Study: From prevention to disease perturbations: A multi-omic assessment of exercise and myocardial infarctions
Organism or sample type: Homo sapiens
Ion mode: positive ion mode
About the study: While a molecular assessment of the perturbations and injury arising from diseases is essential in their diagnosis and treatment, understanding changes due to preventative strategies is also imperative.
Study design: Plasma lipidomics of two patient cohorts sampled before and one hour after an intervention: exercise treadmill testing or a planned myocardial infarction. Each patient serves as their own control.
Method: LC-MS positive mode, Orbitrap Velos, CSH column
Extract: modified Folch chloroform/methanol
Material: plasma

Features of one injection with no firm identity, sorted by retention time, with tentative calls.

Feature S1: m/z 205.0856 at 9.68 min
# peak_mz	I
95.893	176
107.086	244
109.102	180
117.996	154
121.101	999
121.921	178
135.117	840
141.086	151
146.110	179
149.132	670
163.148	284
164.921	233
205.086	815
Composition C12H13O3+; not identified further. This scan alone may not settle the call.

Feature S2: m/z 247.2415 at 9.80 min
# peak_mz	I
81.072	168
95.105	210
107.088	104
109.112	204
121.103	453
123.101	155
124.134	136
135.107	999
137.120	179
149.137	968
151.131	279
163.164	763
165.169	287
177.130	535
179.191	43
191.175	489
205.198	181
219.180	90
Composition C18H31+; not identified further. This scan alone may not settle the call. Some main peaks are unassigned, so the spectrum may be mixed.

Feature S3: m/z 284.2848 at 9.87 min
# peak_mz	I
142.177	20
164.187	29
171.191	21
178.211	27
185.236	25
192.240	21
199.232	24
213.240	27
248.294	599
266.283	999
Ion formula probably C18H36NO+. The selected precursor is its M+2 isotope peak.

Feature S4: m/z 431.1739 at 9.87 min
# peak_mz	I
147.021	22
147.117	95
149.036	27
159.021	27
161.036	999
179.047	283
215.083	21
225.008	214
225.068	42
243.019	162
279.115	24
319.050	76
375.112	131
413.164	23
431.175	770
Ion formula probably C20H33O6P2+. Estimated probability 0.52.
Chance of each structure for C20H32O6P2 [M+H]+: COP1OCC2(CO1)COP(Oc1ccc(C(C)(C)C)cc1C(C)(C)C)OC2 (in silico), p=0.18; other, p=0.82
Peaks: 147.117 C11H15+; 161.036 C6H10O3P+; 225.008 C6H11O5P2+; 225.068 C11H14O3P+; 243.019 C6H13O6P2+; 319.050 C12H17O6P2+; 375.112 C16H25O6P2+; 431.175 C20H33O6P2+ (precursor)

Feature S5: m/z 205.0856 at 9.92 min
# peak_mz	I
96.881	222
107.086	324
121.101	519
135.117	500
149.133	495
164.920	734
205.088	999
Composition C12H13O3+; not identified further. This scan alone may not settle the call.

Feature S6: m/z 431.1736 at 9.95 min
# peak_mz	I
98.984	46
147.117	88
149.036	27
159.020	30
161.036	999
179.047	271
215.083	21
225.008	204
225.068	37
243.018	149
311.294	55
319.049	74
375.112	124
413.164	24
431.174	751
Ion formula probably C20H33O6P2+. Estimated probability 0.52.
Chance of each structure for C20H32O6P2 [M+H]+: COP1OCC2(CO1)COP(Oc1ccc(C(C)(C)C)cc1C(C)(C)C)OC2 (in silico), p=0.18; other, p=0.82
Peaks: 147.117 C11H15+; 161.036 C6H10O3P+; 225.008 C6H11O5P2+; 243.018 C6H13O6P2+; 319.049 C12H17O6P2+; 375.112 C16H25O6P2+; 431.174 C20H33O6P2+ (precursor)

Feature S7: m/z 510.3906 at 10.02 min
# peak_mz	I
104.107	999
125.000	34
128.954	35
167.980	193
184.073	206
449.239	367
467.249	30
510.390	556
A weak lead: LPC O-18:0, C26H56NO6P, [M+H]+. Estimated probability 0.68.
Peaks: 104.107 C5H14NO+; 184.073 C5H15NO4P+; 510.390 C26H57NO6P+ (precursor)

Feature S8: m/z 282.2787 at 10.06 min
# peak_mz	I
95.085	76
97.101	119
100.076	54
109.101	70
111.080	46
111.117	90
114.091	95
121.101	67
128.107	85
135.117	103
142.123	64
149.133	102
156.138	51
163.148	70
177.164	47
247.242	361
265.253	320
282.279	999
A weak lead: FA 18:1 amide, C18H35NO, [M+H]+. Estimated probability 0.61.
Peaks: 95.085 C7H11+; 97.101 C7H13+; 100.076 C5H10NO+; 109.101 C8H13+; 111.080 C7H11O+; 111.117 C8H15+; 114.091 C6H12NO+; 121.101 C9H13+; 128.107 C7H14NO+; 135.117 C10H15+; 142.123 C8H16NO+; 149.133 C11H17+; 156.138 C9H18NO+; 247.242 C18H31+; 265.253 C18H33O+; 282.279 C18H36NO+ (precursor)

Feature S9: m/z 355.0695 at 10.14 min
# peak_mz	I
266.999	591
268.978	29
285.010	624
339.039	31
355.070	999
Reads as siloxane background ion. Estimated probability 0.95.

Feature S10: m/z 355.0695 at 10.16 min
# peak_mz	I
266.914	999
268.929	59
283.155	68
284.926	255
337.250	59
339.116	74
Reads as inorganic or metal-containing ion. Estimated probability 0.65.

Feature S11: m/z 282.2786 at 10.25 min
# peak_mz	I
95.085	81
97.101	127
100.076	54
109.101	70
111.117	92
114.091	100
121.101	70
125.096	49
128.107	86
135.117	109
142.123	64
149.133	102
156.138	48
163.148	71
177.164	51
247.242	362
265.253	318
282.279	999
A weak lead: FA 18:1 amide, C18H35NO, [M+H]+. Estimated probability 0.61.
Peaks: 95.085 C7H11+; 97.101 C7H13+; 100.076 C5H10NO+; 109.101 C8H13+; 111.117 C8H15+; 114.091 C6H12NO+; 121.101 C9H13+; 125.096 C8H13O+; 128.107 C7H14NO+; 135.117 C10H15+; 142.123 C8H16NO+; 149.133 C11H17+; 156.138 C9H18NO+; 247.242 C18H31+; 265.253 C18H33O+; 282.279 C18H36NO+ (precursor)

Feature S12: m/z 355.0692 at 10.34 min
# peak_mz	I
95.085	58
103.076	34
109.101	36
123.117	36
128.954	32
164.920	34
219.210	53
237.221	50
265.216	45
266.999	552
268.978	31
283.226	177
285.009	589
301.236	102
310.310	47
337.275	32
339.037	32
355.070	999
Reads as siloxane background ion. This scan alone may not settle the call. Estimated probability 0.93.

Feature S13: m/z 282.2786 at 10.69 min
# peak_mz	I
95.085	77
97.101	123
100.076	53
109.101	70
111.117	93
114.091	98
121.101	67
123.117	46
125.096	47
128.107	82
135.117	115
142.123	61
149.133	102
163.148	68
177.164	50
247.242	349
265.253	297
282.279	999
A weak lead: FA 18:1 amide, C18H35NO, [M+H]+. Estimated probability 0.61.
Peaks: 95.085 C7H11+; 97.101 C7H13+; 100.076 C5H10NO+; 109.101 C8H13+; 111.117 C8H15+; 114.091 C6H12NO+; 121.101 C9H13+; 123.117 C9H15+; 125.096 C8H13O+; 128.107 C7H14NO+; 135.117 C10H15+; 142.123 C8H16NO+; 149.133 C11H17+; 247.242 C18H31+; 265.253 C18H33O+; 282.279 C18H36NO+ (precursor)

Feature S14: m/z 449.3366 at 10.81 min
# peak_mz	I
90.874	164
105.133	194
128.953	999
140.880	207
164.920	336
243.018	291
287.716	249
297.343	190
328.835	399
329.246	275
Ion formula probably C26H45N2O4+. This scan alone may not settle the call.

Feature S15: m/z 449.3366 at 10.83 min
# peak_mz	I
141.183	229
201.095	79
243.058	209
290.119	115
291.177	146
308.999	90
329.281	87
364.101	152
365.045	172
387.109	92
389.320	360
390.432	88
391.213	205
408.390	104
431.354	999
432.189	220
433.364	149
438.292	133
Ion formula probably C26H45N2O4+. This scan alone may not settle the call. Some main peaks are unassigned, so the spectrum may be mixed.

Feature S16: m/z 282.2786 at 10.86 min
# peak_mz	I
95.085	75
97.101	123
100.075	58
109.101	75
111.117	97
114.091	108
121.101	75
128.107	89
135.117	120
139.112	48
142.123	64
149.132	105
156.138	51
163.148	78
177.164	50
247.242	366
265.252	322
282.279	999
A weak lead: FA 18:1 amide, C18H35NO, [M+H]+. Estimated probability 0.61.
Peaks: 95.085 C7H11+; 97.101 C7H13+; 100.075 C5H10NO+; 109.101 C8H13+; 111.117 C8H15+; 114.091 C6H12NO+; 121.101 C9H13+; 128.107 C7H14NO+; 135.117 C10H15+; 139.112 C9H15O+; 142.123 C8H16NO+; 149.132 C11H17+; 156.138 C9H18NO+; 247.242 C18H31+; 265.252 C18H33O+; 282.279 C18H36NO+ (precursor)

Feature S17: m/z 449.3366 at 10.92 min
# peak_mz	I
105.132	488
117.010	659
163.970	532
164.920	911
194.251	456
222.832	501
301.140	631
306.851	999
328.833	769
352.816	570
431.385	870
Ion formula probably C26H45N2O4+. This scan alone may not settle the call.

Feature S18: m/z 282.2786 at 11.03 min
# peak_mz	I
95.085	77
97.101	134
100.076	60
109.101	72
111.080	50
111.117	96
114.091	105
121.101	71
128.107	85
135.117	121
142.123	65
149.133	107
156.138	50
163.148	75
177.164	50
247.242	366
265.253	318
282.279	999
A weak lead: FA 18:1 amide, C18H35NO, [M+H]+. Estimated probability 0.61.
Peaks: 95.085 C7H11+; 97.101 C7H13+; 100.076 C5H10NO+; 109.101 C8H13+; 111.080 C7H11O+; 111.117 C8H15+; 114.091 C6H12NO+; 121.101 C9H13+; 128.107 C7H14NO+; 135.117 C10H15+; 142.123 C8H16NO+; 149.133 C11H17+; 156.138 C9H18NO+; 247.242 C18H31+; 265.253 C18H33O+; 282.279 C18H36NO+ (precursor)

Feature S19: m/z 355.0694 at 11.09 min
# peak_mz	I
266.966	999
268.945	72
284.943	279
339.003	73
Reads as siloxane background ion. This scan alone may not settle the call. Estimated probability 0.93.

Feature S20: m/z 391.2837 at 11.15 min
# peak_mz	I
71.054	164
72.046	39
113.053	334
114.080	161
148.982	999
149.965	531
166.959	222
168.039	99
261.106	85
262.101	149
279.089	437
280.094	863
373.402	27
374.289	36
Ion formula probably C24H39O4+. This scan alone may not settle the call. Some main peaks are unassigned, so the spectrum may be mixed.

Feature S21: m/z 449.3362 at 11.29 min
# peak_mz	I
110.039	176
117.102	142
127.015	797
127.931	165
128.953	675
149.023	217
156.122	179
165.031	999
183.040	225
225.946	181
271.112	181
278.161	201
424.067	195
Ion formula probably C26H45N2O4+. This scan alone may not settle the call.

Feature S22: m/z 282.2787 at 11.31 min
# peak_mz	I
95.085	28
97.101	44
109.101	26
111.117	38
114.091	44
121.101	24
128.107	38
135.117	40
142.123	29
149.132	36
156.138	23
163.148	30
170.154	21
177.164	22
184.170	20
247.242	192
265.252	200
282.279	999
A weak lead: FA 18:1 amide, C18H35NO, [M+H]+. Estimated probability 0.54.
Peaks: 95.085 C7H11+; 97.101 C7H13+; 109.101 C8H13+; 111.117 C8H15+; 114.091 C6H12NO+; 121.101 C9H13+; 128.107 C7H14NO+; 135.117 C10H15+; 142.123 C8H16NO+; 149.132 C11H17+; 156.138 C9H18NO+; 170.154 C10H20NO+; 184.170 C11H22NO+; 247.242 C18H31+; 265.252 C18H33O+; 282.279 C18H36NO+ (precursor)

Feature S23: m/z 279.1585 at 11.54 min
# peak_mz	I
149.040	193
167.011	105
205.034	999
Ion formula probably C16H23O4+. Some main peaks are unassigned, so the spectrum may be mixed.

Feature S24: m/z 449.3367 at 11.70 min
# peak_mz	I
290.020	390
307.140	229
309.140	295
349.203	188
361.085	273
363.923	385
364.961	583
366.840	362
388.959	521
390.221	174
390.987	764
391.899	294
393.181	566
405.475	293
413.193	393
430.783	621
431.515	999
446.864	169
Ion formula probably C26H45N2O4+. This scan alone may not settle the call. Some main peaks are unassigned, so the spectrum may be mixed.

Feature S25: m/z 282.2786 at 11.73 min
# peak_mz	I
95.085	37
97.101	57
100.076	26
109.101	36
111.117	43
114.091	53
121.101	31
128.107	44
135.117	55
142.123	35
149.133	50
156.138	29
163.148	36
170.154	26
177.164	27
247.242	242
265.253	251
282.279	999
A weak lead: FA 18:1 amide, C18H35NO, [M+H]+. Estimated probability 0.61.
Peaks: 95.085 C7H11+; 97.101 C7H13+; 100.076 C5H10NO+; 109.101 C8H13+; 111.117 C8H15+; 114.091 C6H12NO+; 121.101 C9H13+; 128.107 C7H14NO+; 135.117 C10H15+; 142.123 C8H16NO+; 149.133 C11H17+; 156.138 C9H18NO+; 170.154 C10H20NO+; 247.242 C18H31+; 265.253 C18H33O+; 282.279 C18H36NO+ (precursor)
